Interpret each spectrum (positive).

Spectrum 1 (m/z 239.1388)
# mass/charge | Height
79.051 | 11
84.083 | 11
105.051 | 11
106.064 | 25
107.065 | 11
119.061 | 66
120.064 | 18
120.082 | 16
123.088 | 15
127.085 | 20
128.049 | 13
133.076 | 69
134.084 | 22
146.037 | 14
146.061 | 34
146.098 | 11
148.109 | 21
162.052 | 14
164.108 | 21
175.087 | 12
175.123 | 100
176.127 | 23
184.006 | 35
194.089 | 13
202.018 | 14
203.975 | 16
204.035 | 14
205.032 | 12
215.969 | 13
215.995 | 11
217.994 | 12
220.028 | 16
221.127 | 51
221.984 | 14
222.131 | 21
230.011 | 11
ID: Ion C12H19N2O3+, likely [M+H]+ of C12H18N2O3; structure open. (p = 0.75). RT = 153 s.
Annotated peaks: 106.064 = C7H8N+ loss of C5H11NO3 | 119.061 = C7H7N2+ loss of C5H12O3 | 120.082 = C8H10N+ loss of C4H9NO3 | 128.049 = C9H6N+ loss of C3H13NO3 | 133.076 = C8H9N2+ loss of C4H10O3 | 146.061 = C9H8NO+ loss of C3H11NO2 | 175.087 = C10H11N2O+ loss of C2H8O2 | 175.123 = C11H15N2+ loss of CH2O2 + H2O | 221.127 = C12H17N2O2+ loss of H2O

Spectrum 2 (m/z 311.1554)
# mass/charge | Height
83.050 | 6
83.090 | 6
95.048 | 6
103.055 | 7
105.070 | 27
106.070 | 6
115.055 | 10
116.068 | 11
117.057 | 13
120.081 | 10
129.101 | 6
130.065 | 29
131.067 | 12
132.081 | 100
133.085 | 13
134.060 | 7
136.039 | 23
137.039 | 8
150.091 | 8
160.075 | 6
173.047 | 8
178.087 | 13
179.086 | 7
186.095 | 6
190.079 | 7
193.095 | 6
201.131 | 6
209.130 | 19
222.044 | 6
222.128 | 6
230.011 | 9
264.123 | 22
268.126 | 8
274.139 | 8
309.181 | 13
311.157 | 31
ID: Fragments with one fitting formula: 132.081 C9H10N+, 130.065 C9H8N+, 120.081 C8H10N+, 115.055 C9H7+, 105.070 C8H9+, 103.055 C8H7+. Possible markers: 130.065 (indole methylene). Formula: undetermined. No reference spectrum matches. RT = 159 s

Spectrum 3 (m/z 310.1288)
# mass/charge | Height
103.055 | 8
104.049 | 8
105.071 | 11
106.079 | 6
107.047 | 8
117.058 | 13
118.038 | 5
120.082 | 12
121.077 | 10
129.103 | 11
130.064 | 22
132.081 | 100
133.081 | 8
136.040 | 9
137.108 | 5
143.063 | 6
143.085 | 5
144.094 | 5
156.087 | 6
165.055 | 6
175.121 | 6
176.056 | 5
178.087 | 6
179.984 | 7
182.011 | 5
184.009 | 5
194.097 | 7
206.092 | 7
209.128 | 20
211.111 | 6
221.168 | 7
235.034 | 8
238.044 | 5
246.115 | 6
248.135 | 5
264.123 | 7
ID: Ion C15H20NO6+, likely [M+H]+ of C15H19NO6; structure open. A better scan would help confirm this. (p = 0.92). RT = 160 s.
Annotated peaks: 104.049 = C7H6N+ | 120.082 = C8H10N+ loss of C7H10O6 | 130.064 = C9H8N+ loss of C6H12O6 | 132.081 = C9H10N+ loss of C6H10O6 | 136.040 = C7H6NO2+ loss of C8H14O4 | 143.085 = C11H11+ loss of C4H9NO6 | 165.055 = C9H9O3+ loss of C6H11NO3 | 176.056 = C6H10NO5+ loss of C9H10O | 178.087 = C10H12NO2+ loss of C5H8O4 | 194.097 = C14H12N+ loss of CH8O6 | 264.123 = C14H18NO4+ loss of CH2O2

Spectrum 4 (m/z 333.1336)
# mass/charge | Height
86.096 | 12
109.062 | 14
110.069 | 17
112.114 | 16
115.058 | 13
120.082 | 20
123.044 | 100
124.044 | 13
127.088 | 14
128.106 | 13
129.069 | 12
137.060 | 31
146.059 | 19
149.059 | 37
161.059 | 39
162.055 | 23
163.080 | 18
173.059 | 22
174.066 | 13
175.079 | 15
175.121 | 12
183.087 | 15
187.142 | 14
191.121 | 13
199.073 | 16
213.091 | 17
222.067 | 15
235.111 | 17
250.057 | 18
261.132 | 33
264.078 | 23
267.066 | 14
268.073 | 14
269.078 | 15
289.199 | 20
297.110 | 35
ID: Fragments with one fitting formula: 129.069 C10H9+, 120.082 C8H10N+, 86.096 C5H12N+. Possible markers: 120.082 (phenylalanine immonium). Formula: undetermined. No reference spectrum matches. RT = 162 s

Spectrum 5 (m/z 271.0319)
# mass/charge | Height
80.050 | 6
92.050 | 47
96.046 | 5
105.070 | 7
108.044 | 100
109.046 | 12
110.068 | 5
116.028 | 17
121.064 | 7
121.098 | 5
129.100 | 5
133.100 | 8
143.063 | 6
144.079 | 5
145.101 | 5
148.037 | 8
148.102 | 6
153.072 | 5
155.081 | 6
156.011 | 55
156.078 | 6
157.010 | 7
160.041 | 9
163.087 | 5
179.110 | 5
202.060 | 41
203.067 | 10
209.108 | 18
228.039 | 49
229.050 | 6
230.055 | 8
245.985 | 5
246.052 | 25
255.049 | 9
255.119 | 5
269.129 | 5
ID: Likely sulfamethizole, Cc1nnc(NS(=O)(=O)c2ccc(N)cc2)s1 (C9H10N4O2S2, [M+H]+). Class: Benzene and substituted derivatives. (p = 0.90). RT = 163 s.
Structure candidates for C9H10N4O2S2 [M+H]+, most likely first: sulfamethizole, Cc1nnc(NS(=O)(=O)c2ccc(N)cc2)s1, p=90% | none of these, p=10%
Annotated peaks: 80.050 = C5H6N+ loss of C4H5N3O2S2 | 92.050 = C6H6N+ from *c1ccc(N)cc1 | 108.044 = C6H6NO+ loss of C3H5N3OS2 | 116.028 = C3H6N3S+ loss of C6H5NO2S | 143.063 = C6H11N2S+ loss of C3N2O2S | 156.011 = C6H6NO2S+ from *S(=O)(=O)c1ccc(N)cc1 | 163.087 = C9H11N2O+ loss of N2OS2

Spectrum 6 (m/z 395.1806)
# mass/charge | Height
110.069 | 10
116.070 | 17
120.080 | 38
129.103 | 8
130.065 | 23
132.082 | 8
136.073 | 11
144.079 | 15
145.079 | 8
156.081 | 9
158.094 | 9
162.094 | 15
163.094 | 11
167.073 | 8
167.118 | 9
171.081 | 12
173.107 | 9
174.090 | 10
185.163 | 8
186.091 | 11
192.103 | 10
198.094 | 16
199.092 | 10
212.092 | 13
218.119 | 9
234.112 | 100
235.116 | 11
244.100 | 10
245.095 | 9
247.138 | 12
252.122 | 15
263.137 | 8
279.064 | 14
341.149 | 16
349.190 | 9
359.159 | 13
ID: Precursor loses 2 H2O to 359.159, 3 H2O to 341.149, C8H13NO5 to 192.103. Fragments with one fitting formula: 156.081 C11H10N+, 130.065 C9H8N+, 129.103 C6H13N2O+, 120.080 C8H10N+, 116.070 C5H10NO2+. Possible markers: 130.065 (indole methylene), 120.080 (phenylalanine immonium). Formula: undetermined. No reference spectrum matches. RT = 164 s

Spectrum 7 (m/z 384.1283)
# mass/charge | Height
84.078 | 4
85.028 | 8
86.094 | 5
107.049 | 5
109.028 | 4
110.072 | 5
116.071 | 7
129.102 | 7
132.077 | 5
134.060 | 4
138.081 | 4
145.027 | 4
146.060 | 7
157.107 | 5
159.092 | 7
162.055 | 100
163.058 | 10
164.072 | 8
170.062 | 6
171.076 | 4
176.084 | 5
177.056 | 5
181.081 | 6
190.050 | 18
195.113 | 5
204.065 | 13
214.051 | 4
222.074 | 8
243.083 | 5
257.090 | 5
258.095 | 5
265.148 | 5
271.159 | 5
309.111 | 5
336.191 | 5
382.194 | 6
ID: Ion formula probably C17H22NO9+. (p = 0.55). RT = 166 s.
Annotated peaks: 85.028 = C4H5O2+ | 107.049 = C7H7O+ | 109.028 = C6H5O2+ | 116.071 = C5H10NO2+ | 134.060 = C8H8NO+ | 145.027 = C9H5O2+ | 146.060 = C9H8NO+ | 162.055 = C9H8NO2+ | 190.050 = C10H8NO3+ loss of C7H14O6 | 204.065 = C11H10NO3+ loss of C6H12O6 | 222.074 = C11H12NO4+ loss of C6H10O5 | 258.095 = C11H16NO6+ loss of C6H6O3

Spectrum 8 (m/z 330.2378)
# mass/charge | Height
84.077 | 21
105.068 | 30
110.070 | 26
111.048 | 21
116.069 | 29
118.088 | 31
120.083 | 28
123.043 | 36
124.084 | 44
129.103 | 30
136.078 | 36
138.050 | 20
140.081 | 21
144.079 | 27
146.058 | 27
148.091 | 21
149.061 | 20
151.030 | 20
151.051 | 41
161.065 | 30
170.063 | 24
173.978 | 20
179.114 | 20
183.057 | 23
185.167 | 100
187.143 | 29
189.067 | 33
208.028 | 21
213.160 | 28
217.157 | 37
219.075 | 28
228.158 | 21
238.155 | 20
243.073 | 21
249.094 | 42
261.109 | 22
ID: The ion is C16H32N3O4+. A better scan would help confirm this. Much of the strong signal is not assigned to this ion. RT = 167 s

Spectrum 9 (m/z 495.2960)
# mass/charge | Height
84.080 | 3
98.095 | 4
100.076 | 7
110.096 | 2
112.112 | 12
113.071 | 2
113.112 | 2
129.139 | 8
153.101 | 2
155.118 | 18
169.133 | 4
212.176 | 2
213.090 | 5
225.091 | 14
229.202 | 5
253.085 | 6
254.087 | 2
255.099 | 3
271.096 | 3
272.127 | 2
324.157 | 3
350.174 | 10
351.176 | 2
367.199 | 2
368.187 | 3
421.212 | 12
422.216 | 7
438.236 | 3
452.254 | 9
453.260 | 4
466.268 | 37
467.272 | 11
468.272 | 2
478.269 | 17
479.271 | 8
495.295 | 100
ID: Ion C28H39N4O4+, likely [M+H]+ of C28H38N4O4; structure open. (p = 0.76). RT = 169 s.
Structure candidates for C28H38N4O4 [M+H]+, most likely first: O=C1CC2NCCCNCCCCN(CCCN1)C(=O)CCc1ccc(O)c(c1)Oc1ccc2cc1 (in silico), p=17% | none of these, p=83%
Annotated peaks: 84.080 = C5H10N+ | 98.095 = C6H12N+ | 100.076 = C5H10NO+ | 110.096 = C7H12N+ | 112.112 = C7H14N+ | 113.071 = C5H9N2O+ | 129.139 = C7H17N2+ | 153.101 = C8H13N2O+ | 155.118 = C8H15N2O+ | 169.133 = C9H17N2O+ | 212.176 = C11H22N3O+ | 213.090 = C14H13O2+ | 225.091 = C15H13O2+ | 229.202 = C11H25N4O+ | 253.085 = C16H13O3+ | 272.127 = C16H18NO3+ | 324.157 = C20H22NO3+ loss of C8H17N3O | 350.174 = C22H24NO3+ loss of C6H15N3O | 367.199 = C22H27N2O3+ loss of C6H12N2O | 368.187 = C22H26NO4+ loss of C6H13N3 | 421.212 = C25H29N2O4+ loss of C3H10N2 | 438.236 = C25H32N3O4+ loss of C3H7N | 452.254 = C26H34N3O4+ loss of C2H5N | 466.268 = C27H36N3O4+ loss of CH3N | 478.269 = C28H36N3O4+ loss of NH3 | 495.295 = C28H39N4O4+ (precursor)

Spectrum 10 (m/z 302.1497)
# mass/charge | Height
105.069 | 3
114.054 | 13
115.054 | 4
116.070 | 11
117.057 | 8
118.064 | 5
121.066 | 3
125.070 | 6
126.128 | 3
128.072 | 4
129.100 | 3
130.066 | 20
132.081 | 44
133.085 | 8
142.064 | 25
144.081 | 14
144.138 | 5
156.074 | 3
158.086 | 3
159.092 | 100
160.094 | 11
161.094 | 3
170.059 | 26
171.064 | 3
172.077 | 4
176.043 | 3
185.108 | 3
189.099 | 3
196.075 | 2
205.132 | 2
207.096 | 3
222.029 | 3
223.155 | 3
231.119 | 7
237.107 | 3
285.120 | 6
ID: Likely trp-pro, NC(Cc1c[nH]c2ccccc12)C(=O)N1CCCC1C(=O)O or a close isomer (C16H19N3O3, [M+H]+). (p = 0.82). RT = 170 s.
Structure candidates for C16H19N3O3 [M+H]+, most likely first: trp-pro, NC(Cc1c[nH]c2ccccc12)C(=O)N1CCCC1C(=O)O, p=82% | none of these, p=18%
Annotated peaks: 114.054 = C5H8NO2+ loss of C11H12N2O | 116.070 = C5H10NO2+ loss of C11H10N2O | 118.064 = C8H8N+ loss of C8H12N2O3 | 125.070 = C6H9N2O+ loss of C10H11NO2 | 130.066 = C9H8N+ loss of C7H12N2O3 | 132.081 = C9H10N+ loss of C7H10N2O3 | 142.064 = C10H8N+ loss of C6H12N2O3 | 144.081 = C10H10N+ loss of C6H10N2O3 | 159.092 = C10H11N2+ loss of C6H9NO3 | 170.059 = C11H8NO+ loss of C5H12N2O2

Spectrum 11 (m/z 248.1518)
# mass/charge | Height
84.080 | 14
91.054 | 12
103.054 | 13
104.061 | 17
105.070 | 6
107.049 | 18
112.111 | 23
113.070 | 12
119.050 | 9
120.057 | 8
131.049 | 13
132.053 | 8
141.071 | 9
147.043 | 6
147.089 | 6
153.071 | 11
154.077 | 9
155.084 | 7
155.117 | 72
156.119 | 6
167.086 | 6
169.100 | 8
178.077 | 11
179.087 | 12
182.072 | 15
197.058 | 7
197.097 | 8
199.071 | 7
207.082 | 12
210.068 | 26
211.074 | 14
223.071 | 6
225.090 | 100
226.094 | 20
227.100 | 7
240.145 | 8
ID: Fragments with one fitting formula: 112.111 C7H14N+, 84.080 C5H10N+. Formula: undetermined. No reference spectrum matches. RT = 170 s

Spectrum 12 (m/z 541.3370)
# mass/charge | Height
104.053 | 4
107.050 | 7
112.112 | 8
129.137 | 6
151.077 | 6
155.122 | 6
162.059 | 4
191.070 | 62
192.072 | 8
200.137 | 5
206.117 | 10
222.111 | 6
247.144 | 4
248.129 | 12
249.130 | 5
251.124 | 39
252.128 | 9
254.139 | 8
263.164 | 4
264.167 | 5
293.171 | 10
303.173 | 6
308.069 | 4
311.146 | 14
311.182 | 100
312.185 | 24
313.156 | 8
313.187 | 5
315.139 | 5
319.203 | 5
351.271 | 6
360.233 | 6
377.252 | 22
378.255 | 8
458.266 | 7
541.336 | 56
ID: Ion C30H45N4O5+, likely [M+H]+ of C30H44N4O5; structure open. (p = 0.73). RT = 175 s.
Annotated peaks: 107.050 = C7H7O+ | 112.112 = C7H14N+ | 129.137 = C7H17N2+ | 191.070 = C11H11O3+ | 200.137 = C9H18N3O2+ | 206.117 = C12H16NO2+ | 247.144 = C14H19N2O2+ | 248.129 = C14H18NO3+ | 254.139 = C13H20NO4+ | 263.164 = C16H23O3+ | 303.173 = C22H23O+ | 313.156 = C18H21N2O3+ | 360.233 = C25H30NO+ loss of C5H15N3O4 | 377.252 = C20H33N4O3+ loss of C10H12O2 | 541.336 = C30H45N4O5+ (precursor)

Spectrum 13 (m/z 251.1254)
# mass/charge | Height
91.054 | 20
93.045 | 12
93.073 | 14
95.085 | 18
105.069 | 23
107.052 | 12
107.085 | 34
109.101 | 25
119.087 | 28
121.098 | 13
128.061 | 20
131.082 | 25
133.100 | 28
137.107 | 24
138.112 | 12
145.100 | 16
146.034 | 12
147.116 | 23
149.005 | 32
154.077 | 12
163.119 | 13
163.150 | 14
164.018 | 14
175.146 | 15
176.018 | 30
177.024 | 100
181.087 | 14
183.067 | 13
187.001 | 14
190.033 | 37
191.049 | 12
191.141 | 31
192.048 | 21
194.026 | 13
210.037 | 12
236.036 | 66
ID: Ion formula probably C12H20NaO4+. Much of the strong signal is not assigned to this ion. RT = 176 s

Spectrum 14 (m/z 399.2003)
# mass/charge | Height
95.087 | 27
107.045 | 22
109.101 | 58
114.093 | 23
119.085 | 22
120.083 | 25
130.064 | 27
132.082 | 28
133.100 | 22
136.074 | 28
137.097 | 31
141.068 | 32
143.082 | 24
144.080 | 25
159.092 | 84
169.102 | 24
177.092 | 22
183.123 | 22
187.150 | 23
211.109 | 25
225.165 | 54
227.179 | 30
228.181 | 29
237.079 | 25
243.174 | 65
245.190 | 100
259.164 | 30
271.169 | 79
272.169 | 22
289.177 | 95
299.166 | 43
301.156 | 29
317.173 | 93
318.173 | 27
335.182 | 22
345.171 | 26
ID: Ion formula probably C20H31O8+. RT = 178 s

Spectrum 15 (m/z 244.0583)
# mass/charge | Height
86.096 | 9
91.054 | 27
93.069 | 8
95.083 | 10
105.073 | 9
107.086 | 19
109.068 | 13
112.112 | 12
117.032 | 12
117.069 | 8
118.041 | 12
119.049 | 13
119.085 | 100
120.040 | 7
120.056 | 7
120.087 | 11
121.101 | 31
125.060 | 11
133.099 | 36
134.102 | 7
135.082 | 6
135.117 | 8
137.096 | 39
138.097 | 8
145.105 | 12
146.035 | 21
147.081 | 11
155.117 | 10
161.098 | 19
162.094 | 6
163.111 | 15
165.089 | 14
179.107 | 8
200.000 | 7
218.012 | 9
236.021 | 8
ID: Ion formula probably C11H11NNaO4+. Another ion of the same compound would help confirm this. (p = 0.85). RT = 182 s.
Annotated peaks: 91.054 = C7H7+ loss of C4H4NNaO4 | 93.069 = C7H9+ loss of C4H2NNaO4 | 107.086 = C8H11+ loss of C3NNaO4 | 117.032 = C6H6NaO+ loss of C5H5NO3 | 117.069 = C9H9+ loss of C2H2NNaO4 | 119.049 = C8H7O+ loss of C3H4NNaO3 | 119.085 = C9H11+ loss of C2NNaO4 | 125.060 = C7H9O2+ loss of C4H2NNaO2 | 147.081 = C10H11O+ loss of CNNaO3

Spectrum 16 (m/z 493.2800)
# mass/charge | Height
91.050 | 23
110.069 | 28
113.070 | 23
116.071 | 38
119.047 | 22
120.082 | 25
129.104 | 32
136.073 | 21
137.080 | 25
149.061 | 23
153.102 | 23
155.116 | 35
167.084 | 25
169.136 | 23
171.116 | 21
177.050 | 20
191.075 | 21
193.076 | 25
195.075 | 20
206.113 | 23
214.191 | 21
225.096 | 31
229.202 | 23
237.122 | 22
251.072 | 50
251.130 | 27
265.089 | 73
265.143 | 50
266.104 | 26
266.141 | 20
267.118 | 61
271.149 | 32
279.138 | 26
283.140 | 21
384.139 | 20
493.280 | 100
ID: Ion C28H37N4O4+, likely [M+H]+ of C28H36N4O4; structure open. A better scan would help confirm this. (p = 0.85). RT = 185 s.
Structure candidates for C28H36N4O4 [M+H]+, most likely first: O=C1C2c3cc(ccc3OC2c2ccc(O)cc2)C2CC(O)=NCCCN1CCCCNCCCN2, p=28% | O=C1CC2NCCCNCCCCN(CCCN1)C(=O)C=Cc1ccc(O)c(c1)Oc1ccc2cc1, p=10% | O=C1CC2NCCCNCCCCN(CCCN1)C(=O)C1c3c(cccc32)OC1c1ccc(O)cc1, p=9% | O=C1CC2NCCCCNCCCN(CCCN1)C(=O)C1c3cc2ccc3OC1c1ccc(O)cc1, p=5% | none of these, p=48%
Annotated peaks: 91.050 = C2H7N2O2+ | 113.070 = C5H9N2O+ | 116.071 = C5H10NO2+ | 137.080 = C5H13O4+ | 153.102 = C8H13N2O+ | 155.116 = C8H15N2O+ | 167.084 = C13H11+ | 171.116 = C13H15+ | 193.076 = C13H9N2+ | 195.075 = C9H11N2O3+ | 206.113 = C7H16N3O4+ | 214.191 = C11H24N3O+ | 225.096 = C9H13N4O3+ | 229.202 = C11H25N4O+ | 237.122 = C12H17N2O3+ | 267.118 = C21H15+ | 271.149 = C21H19+ | 279.138 = C19H19O2+ | 283.140 = C12H19N4O4+ | 493.280 = C28H37N4O4+ (precursor)

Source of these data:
Organism: Mus musculus
Mass spectrometer: maXis
Time: day after treatment: d18
Method: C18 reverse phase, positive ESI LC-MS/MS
Treatment stage: Post-treatment
Material: feces
Treatment: drinking water only (control)
Repository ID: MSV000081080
